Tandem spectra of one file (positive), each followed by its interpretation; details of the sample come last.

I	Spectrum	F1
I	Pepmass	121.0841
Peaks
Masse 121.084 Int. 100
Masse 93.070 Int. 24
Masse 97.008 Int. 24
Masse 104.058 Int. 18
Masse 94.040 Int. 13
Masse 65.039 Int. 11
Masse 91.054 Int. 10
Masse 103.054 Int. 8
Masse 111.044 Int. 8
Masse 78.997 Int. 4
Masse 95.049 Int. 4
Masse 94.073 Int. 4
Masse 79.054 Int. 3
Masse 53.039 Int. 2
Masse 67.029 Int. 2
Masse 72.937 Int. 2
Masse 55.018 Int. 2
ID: Ion formula C8H10N+; adduct and structure open. The selected precursor is its M+1 isotope peak. tR 449 s.

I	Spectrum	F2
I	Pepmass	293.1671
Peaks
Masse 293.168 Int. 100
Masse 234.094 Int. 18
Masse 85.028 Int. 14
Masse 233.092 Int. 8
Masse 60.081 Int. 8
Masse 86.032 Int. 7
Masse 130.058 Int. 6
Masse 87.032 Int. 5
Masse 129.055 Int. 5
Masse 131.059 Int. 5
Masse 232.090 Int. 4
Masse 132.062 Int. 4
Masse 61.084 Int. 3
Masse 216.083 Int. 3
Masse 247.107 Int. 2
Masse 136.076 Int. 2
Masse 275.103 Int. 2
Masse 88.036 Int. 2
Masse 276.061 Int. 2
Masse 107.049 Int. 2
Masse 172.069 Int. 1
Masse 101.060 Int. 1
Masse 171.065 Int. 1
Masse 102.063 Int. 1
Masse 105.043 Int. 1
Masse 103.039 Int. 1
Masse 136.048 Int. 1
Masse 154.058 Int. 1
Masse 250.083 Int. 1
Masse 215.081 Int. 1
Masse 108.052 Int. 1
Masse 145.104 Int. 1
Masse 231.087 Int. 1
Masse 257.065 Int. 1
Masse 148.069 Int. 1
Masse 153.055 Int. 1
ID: Mass differences fit C3H9N to 234.094. By mass alone: 136.076 C8H10NO+, 107.049 C7H7O+, 85.028 C4H5O2+, 60.081 C3H10N+. No formula scored well. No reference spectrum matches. tR 456 s.

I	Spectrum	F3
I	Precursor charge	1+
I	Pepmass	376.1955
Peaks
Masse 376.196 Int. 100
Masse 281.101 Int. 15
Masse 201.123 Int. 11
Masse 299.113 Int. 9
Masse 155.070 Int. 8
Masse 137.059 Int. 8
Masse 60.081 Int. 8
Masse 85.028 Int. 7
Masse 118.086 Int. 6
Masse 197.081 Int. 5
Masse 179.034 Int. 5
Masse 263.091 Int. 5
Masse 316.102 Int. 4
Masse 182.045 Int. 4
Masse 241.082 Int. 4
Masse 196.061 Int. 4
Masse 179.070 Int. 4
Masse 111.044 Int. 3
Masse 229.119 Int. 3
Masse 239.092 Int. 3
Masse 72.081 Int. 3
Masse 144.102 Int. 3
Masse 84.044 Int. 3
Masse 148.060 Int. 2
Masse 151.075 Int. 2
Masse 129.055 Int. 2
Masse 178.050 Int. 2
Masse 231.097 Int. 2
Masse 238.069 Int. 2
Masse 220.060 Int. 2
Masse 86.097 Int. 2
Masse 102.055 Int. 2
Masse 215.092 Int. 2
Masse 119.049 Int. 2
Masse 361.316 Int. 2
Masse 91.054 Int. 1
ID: By mass alone: 155.070 C8H11O3+, 151.075 C9H11O2+, 148.060 C5H10NO4+, 144.102 C7H14NO2+, 129.055 C6H9O3+, 118.086 C5H12NO2+, 111.044 C6H7O2+, 102.055 C4H8NO2+, 91.054 C7H7+, 86.097 C5H12N+, 85.028 C4H5O2+, 84.044 C4H6NO+, 72.081 C4H10N+, 60.081 C3H10N+. No formula scored well. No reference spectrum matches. tR 445 s.

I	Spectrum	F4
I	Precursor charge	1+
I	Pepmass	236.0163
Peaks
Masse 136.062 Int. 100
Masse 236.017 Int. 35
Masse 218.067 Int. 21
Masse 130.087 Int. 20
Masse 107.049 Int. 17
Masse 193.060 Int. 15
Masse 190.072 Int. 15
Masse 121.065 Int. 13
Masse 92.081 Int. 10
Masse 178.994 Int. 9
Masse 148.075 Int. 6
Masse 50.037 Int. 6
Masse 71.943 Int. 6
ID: Ion formula C8H7NNaO6+; adduct and structure open. This ion alone may not settle the call. tR 448 s.

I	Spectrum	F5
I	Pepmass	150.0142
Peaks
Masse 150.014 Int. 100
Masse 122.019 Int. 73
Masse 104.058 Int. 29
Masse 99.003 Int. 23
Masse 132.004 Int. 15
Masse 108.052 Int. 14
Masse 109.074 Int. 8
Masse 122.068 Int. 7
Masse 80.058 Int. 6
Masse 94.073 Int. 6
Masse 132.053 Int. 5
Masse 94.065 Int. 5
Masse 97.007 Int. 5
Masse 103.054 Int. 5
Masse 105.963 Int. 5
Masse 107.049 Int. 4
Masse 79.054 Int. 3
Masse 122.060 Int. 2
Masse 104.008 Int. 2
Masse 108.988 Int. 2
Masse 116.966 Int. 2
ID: Mass differences fit H2O to 132.004, CO to 122.019. No formula scored well. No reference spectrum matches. tR 445 s.

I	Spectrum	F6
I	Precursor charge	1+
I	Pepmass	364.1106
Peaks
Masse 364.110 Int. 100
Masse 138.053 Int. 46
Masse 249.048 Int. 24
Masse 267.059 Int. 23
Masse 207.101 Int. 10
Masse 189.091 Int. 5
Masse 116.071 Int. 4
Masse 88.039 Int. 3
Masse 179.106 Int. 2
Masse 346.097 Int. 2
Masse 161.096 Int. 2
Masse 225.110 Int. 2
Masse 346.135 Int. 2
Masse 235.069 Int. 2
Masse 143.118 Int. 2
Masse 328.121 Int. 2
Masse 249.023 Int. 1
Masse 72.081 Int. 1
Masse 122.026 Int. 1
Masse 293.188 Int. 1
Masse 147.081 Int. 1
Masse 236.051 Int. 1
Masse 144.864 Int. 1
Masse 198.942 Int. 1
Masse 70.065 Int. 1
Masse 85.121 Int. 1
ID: Best ion formula, uncertain: C14H19N3NaO7+. This ion alone may not settle the call. tR 447 s.
Peak formulas, by exact mass: 88.039 = C3H6NO2+; 116.071 = C5H10NO2+; 138.053 = C5H9NNaO2+; 161.096 = C11H13O+; 179.106 = C11H15O2+; 189.091 = C12H13O2+; 207.101 = C12H15O3+; 249.048 = C9H10N2NaO5+; 267.059 = C9H12N2NaO6+; 364.110 = C14H19N3NaO7+ precursor

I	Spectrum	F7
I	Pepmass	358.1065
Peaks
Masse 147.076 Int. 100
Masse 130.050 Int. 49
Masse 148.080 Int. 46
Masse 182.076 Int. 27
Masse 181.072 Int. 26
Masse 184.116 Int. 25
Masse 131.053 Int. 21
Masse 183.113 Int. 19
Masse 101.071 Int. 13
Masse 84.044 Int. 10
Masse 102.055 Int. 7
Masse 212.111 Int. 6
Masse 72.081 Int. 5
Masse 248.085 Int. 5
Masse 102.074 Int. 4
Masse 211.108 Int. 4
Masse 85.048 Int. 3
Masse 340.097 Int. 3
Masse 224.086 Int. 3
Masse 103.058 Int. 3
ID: Best ion formula, uncertain: C14H20N3O6S+. Likely class: Carboxylic acids and derivatives. tR 453 s.
Peak formulas, by exact mass: 72.081 = C4H10N+; 84.044 = C4H6NO+; 101.071 = C4H9N2O+; 102.055 = C4H8NO2+; 130.050 = C5H8NO3+; 147.076 = C5H11N2O3+; 182.076 = C10H14OS+•; 183.113 = C9H15N2O2+; 184.116 = C10H18NS+; 212.111 = C11H18NOS+; 248.085 = C12H14N3OS+

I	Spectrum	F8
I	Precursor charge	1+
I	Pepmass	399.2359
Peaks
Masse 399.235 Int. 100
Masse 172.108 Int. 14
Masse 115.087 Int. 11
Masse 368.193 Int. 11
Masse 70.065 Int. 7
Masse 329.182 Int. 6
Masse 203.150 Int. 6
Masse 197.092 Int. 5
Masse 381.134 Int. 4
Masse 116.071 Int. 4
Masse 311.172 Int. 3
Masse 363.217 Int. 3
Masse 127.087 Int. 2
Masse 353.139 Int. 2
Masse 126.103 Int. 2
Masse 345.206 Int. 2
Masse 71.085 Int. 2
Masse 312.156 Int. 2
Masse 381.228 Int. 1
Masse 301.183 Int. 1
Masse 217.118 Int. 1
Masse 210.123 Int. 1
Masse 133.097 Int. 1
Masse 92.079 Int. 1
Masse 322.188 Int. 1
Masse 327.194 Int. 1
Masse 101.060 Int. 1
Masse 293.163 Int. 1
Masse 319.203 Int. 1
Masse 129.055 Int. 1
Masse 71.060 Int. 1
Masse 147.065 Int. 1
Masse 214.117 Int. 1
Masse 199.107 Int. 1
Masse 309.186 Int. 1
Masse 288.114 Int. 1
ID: By mass alone: 172.108 C7H14N3O2+, 133.097 C5H13N2O2+, 129.055 C6H9O3+, 127.087 C6H11N2O+, 126.103 C6H12N3+, 116.071 C5H10NO2+, 115.087 C5H11N2O+, 101.060 C5H9O2+, 71.085 C5H11+, 71.060 C3H7N2+, 70.065 C4H8N+. Formula candidates: C17H31N6O5+, score 0.25. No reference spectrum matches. tR 455 s.

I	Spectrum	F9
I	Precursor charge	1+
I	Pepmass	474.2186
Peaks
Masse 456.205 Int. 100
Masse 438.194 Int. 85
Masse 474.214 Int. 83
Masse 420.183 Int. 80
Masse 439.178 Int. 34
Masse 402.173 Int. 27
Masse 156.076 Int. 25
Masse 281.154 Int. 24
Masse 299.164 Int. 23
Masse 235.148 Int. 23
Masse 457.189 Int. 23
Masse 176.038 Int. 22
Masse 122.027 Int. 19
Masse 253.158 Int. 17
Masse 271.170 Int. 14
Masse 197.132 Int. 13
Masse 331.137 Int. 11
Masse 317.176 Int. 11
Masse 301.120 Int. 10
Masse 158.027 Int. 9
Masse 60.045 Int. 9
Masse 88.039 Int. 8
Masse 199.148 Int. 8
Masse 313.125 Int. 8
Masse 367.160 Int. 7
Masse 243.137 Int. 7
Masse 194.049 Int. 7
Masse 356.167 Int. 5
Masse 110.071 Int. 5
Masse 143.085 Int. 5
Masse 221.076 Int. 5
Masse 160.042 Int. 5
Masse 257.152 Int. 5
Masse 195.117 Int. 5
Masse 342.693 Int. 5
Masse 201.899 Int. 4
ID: By mass alone: 156.076 C6H10N3O2+, 110.071 C5H8N3+, 88.039 C3H6NO2+, 60.045 C2H6NO+. No formula scored well. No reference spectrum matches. tR 448 s.

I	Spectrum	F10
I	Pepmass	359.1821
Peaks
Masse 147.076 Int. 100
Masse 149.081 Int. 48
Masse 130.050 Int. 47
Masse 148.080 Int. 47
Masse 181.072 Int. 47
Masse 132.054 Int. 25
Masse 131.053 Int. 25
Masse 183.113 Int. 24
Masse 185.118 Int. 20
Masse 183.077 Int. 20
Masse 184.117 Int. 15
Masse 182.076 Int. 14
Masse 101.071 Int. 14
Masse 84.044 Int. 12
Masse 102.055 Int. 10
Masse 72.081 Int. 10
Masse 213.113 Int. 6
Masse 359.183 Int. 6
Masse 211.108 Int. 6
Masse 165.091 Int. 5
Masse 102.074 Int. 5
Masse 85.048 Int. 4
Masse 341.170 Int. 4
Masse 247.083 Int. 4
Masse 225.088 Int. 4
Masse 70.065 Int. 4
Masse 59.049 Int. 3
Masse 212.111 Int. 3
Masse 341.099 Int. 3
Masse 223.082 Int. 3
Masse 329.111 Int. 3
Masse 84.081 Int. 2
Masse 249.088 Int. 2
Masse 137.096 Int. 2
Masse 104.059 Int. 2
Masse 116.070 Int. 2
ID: By mass alone: 165.091 C10H13O2+, 149.081 C6H13O4+, 147.076 C5H11N2O3+, 130.050 C5H8NO3+, 102.055 C4H8NO2+, 101.071 C4H9N2O+, 84.044 C4H6NO+, 72.081 C4H10N+. No formula scored well. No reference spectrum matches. tR 453 s.

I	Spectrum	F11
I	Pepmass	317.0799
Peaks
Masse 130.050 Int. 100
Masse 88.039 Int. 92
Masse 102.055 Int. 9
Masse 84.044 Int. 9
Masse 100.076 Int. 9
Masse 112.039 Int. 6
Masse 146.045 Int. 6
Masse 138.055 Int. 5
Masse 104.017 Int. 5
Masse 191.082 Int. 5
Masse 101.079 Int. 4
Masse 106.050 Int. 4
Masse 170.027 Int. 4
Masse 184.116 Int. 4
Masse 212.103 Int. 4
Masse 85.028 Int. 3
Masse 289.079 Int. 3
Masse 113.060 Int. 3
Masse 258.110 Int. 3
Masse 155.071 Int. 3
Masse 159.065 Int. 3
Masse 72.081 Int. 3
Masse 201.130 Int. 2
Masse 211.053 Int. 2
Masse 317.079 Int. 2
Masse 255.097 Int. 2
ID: Best ion formula, uncertain: C12H17N2O6S+. tR 454 s.
Peak formulas, by exact mass: 84.044 = C4H6NO+; 88.039 = C3H6NO2+; 100.076 = C5H10NO+; 102.055 = C4H8NO2+; 104.017 = C3H6NOS+; 106.050 = C3H8NO3+; 112.039 = C5H6NO2+; 130.050 = C5H8NO3+; 138.055 = C7H8NO2+; 146.045 = C5H8NO4+; 191.082 = C10H11N2O2+; 317.079 = C12H17N2O6S+ precursor

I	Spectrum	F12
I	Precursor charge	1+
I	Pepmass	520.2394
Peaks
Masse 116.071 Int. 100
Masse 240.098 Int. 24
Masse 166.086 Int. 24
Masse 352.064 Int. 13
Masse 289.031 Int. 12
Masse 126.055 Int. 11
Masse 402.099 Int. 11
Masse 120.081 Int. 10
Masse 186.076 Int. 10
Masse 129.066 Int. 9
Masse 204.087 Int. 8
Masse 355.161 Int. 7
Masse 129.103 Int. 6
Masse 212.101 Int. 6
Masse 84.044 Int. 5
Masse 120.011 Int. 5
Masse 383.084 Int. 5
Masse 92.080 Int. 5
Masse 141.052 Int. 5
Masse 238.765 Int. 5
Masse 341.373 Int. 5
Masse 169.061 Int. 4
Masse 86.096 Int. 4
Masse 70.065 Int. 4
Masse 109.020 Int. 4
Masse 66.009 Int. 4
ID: By mass alone: 129.103 C6H13N2O+, 129.066 C5H9N2O2+, 126.055 C6H8NO2+, 120.081 C8H10N+, 116.071 C5H10NO2+, 84.044 C4H6NO+. No formula scored well. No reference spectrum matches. tR 446 s.

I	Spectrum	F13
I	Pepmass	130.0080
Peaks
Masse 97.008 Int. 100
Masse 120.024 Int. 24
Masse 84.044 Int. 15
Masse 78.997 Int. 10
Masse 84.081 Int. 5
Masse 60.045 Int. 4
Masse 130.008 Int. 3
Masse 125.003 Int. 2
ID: Probably not a sample metabolite as such: aluminium adduct ion, AlC3H5NO3+. tR 451 s.

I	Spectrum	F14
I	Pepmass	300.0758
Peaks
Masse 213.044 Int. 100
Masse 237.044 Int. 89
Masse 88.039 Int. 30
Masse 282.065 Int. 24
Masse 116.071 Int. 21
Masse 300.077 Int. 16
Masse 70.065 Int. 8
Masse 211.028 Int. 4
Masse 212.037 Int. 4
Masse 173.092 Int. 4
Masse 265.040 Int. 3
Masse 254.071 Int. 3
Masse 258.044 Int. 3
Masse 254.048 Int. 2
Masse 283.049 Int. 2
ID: Best ion formula, uncertain: C10H14N5O4S+. tR 456 s.
Peak formulas, by exact mass: 70.065 = C4H8N+; 88.039 = C3H6NO2+; 116.071 = C5H10NO2+; 213.044 = C7H9N4O2S+; 237.044 = C9H9N4O2S+; 282.065 = C10H12N5O3S+; 300.077 = C10H14N5O4S+ precursor

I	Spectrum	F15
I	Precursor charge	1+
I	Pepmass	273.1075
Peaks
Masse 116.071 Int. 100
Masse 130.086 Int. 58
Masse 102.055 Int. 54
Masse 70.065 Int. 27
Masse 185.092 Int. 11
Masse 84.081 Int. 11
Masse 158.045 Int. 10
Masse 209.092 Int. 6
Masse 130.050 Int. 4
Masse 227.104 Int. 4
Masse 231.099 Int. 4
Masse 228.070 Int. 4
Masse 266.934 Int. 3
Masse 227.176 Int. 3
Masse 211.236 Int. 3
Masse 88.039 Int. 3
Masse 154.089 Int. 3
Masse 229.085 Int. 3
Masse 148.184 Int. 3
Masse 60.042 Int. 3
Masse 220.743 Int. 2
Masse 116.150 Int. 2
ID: Best ion formula, uncertain: C11H17N2O6+. Likely class: Carboxylic acids and derivatives. tR 452 s.
Peak formulas, by exact mass: 70.065 = C4H8N+; 84.081 = C5H10N+; 102.055 = C4H8NO2+; 116.071 = C5H10NO2+; 130.050 = C5H8NO3+; 130.086 = C6H12NO2+; 158.045 = C6H8NO4+; 185.092 = C8H13N2O3+; 209.092 = C10H13N2O3+; 227.104 = C10H15N2O4+

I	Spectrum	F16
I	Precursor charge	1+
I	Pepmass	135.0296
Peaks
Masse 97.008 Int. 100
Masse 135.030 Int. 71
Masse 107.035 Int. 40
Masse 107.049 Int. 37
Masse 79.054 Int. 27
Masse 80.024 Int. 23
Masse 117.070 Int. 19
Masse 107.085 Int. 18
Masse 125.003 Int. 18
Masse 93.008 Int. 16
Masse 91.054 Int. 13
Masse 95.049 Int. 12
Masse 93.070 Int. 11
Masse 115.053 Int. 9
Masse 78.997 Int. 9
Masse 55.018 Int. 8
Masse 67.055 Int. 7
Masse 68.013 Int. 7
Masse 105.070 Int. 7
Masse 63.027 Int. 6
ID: Mass differences fit CO to 107.035. By mass alone: 107.035 C4H3N4+, 80.024 C3H2N3+, 68.013 C3H2NO+, 55.018 C3H3O+. No formula scored well. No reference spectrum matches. tR 454 s.

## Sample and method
Sample origin: Homo sapiens
Material: meconium
Method: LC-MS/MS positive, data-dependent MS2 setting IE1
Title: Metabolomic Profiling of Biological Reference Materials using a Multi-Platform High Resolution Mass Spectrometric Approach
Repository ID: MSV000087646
